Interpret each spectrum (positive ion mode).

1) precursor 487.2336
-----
133.1019   3
157.1013   3
159.1150   3
161.1283   2
173.1319   2
175.1097   2
185.1304   2
197.1287   4
247.1653   2
335.2359   5 [C21H35OS+]
353.2460   24 [C21H37O2S+]
354.2505   3
369.2440   2
371.2557   100 [C21H39O3S+]
372.2593   25
389.2671   12 [C24H37O4+]
407.2917   3
425.3071   2
453.2938   5
454.3073   3
469.3272   4
471.3019   3
-----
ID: Likely formula C24H38O8S ([M+H]+, ion C24H39O8S+). Class: Steroids and steroid derivatives. Confidence 0.76. RT = 4.7 min.
Ranked candidates for C24H38O8S [M+H]+: CC(CCC(=O)O)C1CCC2C3C(OS(=O)(=O)O)CC4CC(=O)CCC4(C)C3CC(O)C12C, p=0.32 | CC(CCC(=O)O)C1CCC2C3C(O)CC4CC(=O)CCC4(C)C3CC(OS(=O)(=O)O)C12C (in silico), p=0.04 | CC(CCC(=O)O)C1CCC2C3C(O)C=C4CC(OS(=O)(=O)O)CCC4(C)C3CC(O)C12C (in silico), p=0.03 | something else, p=0.61

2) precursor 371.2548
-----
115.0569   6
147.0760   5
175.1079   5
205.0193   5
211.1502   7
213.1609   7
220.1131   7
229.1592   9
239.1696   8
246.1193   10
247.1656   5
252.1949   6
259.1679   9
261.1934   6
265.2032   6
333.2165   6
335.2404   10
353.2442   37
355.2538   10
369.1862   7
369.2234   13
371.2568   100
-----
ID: Best ion formula, uncertain: C24H35O3+. RT = 4.7 min

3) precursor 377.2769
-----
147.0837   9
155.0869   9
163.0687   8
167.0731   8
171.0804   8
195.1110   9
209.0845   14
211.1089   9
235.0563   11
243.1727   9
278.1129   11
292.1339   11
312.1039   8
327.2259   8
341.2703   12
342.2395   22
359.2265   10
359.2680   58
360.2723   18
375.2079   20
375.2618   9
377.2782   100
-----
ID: Best ion formula, uncertain: C22H37N2O3+. A better scan would help confirm this. RT = 4.8 min

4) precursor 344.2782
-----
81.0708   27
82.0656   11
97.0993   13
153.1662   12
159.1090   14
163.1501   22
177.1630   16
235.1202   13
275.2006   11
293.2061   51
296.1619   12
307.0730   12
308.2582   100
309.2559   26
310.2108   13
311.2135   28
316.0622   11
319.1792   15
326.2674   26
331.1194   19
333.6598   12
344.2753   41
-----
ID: Best ion formula, uncertain: C19H38NO4+. Much of the strong signal is not assigned to this ion. RT = 4.8 min

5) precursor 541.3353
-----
121.0995   5 [C9H13+]
131.0852   6 [C10H11+]
133.1029   6
145.1028   5
159.1137   17
161.1365   5
173.1335   8 [C13H17+]
193.1252   6
199.1467   8 [C15H19+]
241.1940   7 [C18H25+]
337.2504   11
338.2633   5
355.2616   82
356.2635   25
373.2737   88 [C24H37O3+]
374.2752   27
391.2407   6
391.2842   100 [C24H39O4+]
392.2869   12
429.3005   6 [C27H41O4+]
447.2227   6
522.2531   5
-----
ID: Likely formula C29H48O9 ([M+H]+, ion C29H49O9+). Class: Steroids and steroid derivatives. Confidence 0.84. RT = 5.0 min

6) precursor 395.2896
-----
87.0908   3 [C4H11N2+]
147.0801   2 [C10H11O+]
151.0736   2 [C9H11O2+]
163.0738   4 [C10H11O2+]
175.1121   2 [C12H15O+]
227.1775   2
245.1918   4
250.1125   2
255.1745   3
273.1840   3
293.1479   2
330.2375   3 [C21H32NO2+]
357.2750   2 [C19H37N2O4+]
359.2670   11 [C22H35N2O2+]
360.2677   4
376.2151   2
377.2781   36 [C22H37N2O3+]
378.2833   8
379.2858   2
393.2186   3
393.3275   4
395.2894   100 [precursor]
-----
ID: Best ion formula, uncertain: C22H39N2O4+. A better scan would help confirm this. Confidence 0.86. RT = 5.0 min

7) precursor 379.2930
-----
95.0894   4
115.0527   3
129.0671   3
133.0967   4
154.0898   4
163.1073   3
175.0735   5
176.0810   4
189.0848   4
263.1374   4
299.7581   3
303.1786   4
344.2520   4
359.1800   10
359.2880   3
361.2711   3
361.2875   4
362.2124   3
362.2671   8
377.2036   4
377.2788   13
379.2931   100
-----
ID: Best ion formula, uncertain: C22H39N2O3+. A better scan would help confirm this. RT = 5.1 min

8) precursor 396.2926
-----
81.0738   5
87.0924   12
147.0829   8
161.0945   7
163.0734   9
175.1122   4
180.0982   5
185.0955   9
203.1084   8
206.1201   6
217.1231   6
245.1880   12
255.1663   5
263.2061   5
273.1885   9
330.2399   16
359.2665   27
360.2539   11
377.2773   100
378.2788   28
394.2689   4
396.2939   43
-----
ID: Formula candidates: C19H42NO7+ (score 0.51, explains 62%). If right, neutral C19H41NO7, [M+H]+. Assuming C19H42NO7+: main product ions: 217.1231 C14H17O2+, 185.0955 C13H13O+, 175.1122 C12H15O+, 163.0734 C10H11O2+, 161.0945 C11H13O+. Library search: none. RT = 5.1 min

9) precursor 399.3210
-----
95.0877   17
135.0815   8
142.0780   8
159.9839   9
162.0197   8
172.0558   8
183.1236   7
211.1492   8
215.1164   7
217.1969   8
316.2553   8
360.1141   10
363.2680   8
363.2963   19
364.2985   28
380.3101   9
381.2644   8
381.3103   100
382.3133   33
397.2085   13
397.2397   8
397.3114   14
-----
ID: Ion formula C27H43O2+; adduct and structure open. A better scan would help confirm this. RT = 5.2 min

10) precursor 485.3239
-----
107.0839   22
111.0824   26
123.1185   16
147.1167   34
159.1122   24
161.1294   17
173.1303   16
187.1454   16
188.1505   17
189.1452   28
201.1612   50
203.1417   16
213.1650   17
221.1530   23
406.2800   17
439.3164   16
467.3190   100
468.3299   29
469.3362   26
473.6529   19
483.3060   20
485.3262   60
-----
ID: Ion formula C30H45O5+; adduct and structure open. RT = 5.2 min

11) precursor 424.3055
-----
145.1018   12 [C11H13+]
181.1004   13 [C14H13+]
197.1335   22 [C15H17+]
209.1270   13
211.1484   23 [C16H19+]
213.1669   14
235.1472   21
281.2072   13 [C17H29O3+]
317.2308   14 [C17H33O5+]
335.2342   25 [C24H31O+]
353.2440   100 [C24H33O2+]
354.2443   26 [C23H32NO2+]
355.2547   25
369.2386   13
371.2581   41 [C24H35O3+]
387.3060   11
389.2737   98
390.2756   20
407.2825   24
408.2809   17
409.2473   11
417.2495   11
-----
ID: Best ion formula, uncertain: C24H42NO5+. Class: Steroids and steroid derivatives. Confidence 0.68. RT = 5.3 min

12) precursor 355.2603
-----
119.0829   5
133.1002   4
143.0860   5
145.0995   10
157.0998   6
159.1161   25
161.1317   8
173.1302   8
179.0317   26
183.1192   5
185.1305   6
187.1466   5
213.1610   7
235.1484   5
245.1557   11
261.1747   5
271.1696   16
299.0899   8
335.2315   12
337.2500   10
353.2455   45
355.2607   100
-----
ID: Best ion formula, uncertain: C24H35O2+. Possibly formed in the source. RT = 5.3 min

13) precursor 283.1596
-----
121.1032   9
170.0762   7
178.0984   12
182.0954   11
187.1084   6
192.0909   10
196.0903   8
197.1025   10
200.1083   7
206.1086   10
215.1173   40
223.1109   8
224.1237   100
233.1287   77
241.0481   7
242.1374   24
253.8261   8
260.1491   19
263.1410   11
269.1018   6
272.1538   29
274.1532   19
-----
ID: Best ion formula, uncertain: C12H24N2NaO4+. A better scan would help confirm this. RT = 5.4 min

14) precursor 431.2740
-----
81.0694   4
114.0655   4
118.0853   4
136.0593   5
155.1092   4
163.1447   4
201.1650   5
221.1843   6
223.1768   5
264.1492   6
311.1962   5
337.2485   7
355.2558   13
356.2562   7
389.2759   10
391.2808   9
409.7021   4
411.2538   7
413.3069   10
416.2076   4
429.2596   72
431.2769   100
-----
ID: Best ion formula, uncertain: C24H40NaO5+. A better scan would help confirm this. RT = 5.4 min

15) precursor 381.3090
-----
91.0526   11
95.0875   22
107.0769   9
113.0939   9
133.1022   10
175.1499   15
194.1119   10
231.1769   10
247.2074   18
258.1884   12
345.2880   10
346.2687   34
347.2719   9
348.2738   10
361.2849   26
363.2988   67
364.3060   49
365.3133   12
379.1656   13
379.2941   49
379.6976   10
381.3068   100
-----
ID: Best ion formula, uncertain: C22H41N2O3+. RT = 5.4 min

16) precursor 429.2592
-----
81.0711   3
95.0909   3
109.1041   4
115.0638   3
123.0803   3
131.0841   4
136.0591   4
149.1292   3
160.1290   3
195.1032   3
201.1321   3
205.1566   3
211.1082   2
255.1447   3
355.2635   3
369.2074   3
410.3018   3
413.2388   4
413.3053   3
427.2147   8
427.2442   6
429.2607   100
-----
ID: Best ion formula, uncertain: C24H38NaO5+. A better scan would help confirm this. RT = 5.5 min

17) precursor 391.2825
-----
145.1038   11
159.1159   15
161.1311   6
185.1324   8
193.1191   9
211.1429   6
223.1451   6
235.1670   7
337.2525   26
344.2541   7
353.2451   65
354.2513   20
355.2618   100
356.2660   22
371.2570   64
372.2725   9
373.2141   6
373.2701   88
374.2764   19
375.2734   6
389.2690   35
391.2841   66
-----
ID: Ion formula C24H39O4+; adduct and structure open. RT = 5.5 min

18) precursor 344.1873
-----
103.9578   9
123.0249   9 [C7H7S+]
155.1410   13 [C10H19O+]
159.1243   11
171.1124   13
174.9796   9
184.1342   9 [C10H18NO2+]
222.1845   44 [C14H24NO+]
223.1691   41 [C14H23O2+]
224.1472   8 [C13H22NS+]
224.1685   17
239.1422   41 [C17H19O+]
240.1479   12
241.1427   10 [C13H21O4+]
258.1469   11 [C16H20NO2+]
268.1503   9 [C14H22NO4+]
280.1769   10
284.1587   11
319.1574   11
326.1747   53 [C17H28NO3S+]
327.1576   13 [C17H27O4S+]
344.1894   100 [precursor]
-----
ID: Likely formula C17H29NO4S ([M+H]+, ion C17H30NO4S+). A better scan would help confirm this. Confidence 0.76. RT = 5.5 min

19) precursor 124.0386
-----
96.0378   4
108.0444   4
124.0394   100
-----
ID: Best ion formula, uncertain: C6H6NO2+. A better scan would help confirm this. RT = 5.5 min

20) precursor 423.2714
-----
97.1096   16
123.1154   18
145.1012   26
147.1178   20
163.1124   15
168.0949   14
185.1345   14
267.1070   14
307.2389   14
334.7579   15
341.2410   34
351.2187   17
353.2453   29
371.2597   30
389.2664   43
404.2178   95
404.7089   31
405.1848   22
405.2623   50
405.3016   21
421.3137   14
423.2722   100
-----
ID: Ion formula C24H39O6+; adduct and structure open. A better scan would help confirm this. RT = 5.5 min

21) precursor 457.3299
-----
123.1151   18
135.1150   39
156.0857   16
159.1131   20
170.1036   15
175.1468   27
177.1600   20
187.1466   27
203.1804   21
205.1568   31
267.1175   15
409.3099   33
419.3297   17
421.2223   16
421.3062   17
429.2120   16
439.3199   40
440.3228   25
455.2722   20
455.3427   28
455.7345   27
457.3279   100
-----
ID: Best ion formula, uncertain: C29H45O4+. RT = 5.6 min

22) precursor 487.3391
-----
95.0860   19 [C7H11+]
119.0853   24 [C9H11+]
121.0999   23 [C9H13+]
143.0898   21
145.0985   27 [C11H13+]
159.1178   23 [C12H15+]
185.1277   20
187.1472   26 [C14H19+]
199.1464   40 [C15H19+]
203.1818   19
209.1515   21 [C13H21O2+]
215.1393   34 [C15H19O+]
217.1576   36 [C15H21O+]
339.2632   17 [C24H35O+]
407.2953   35 [C28H39O2+]
441.3371   29 [C29H45O3+]
443.3032   19
463.2347   25
469.3306   17 [C30H45O4+]
471.3259   48
476.2983   24
487.3407   100 [precursor]
-----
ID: Ion formula C30H47O5+; adduct and structure open. Confidence 0.95. RT = 5.6 min

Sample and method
Species: Mus musculus
MS platform: maXis
Preparation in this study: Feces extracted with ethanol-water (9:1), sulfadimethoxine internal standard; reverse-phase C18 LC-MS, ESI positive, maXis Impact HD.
Time: 6 months
Material: feces
Treatment: normal chow diet
Strain: C57Bl/6
Method: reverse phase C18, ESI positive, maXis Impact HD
Antibiotics: none
Extract: ethanol-water (9:1)
Title: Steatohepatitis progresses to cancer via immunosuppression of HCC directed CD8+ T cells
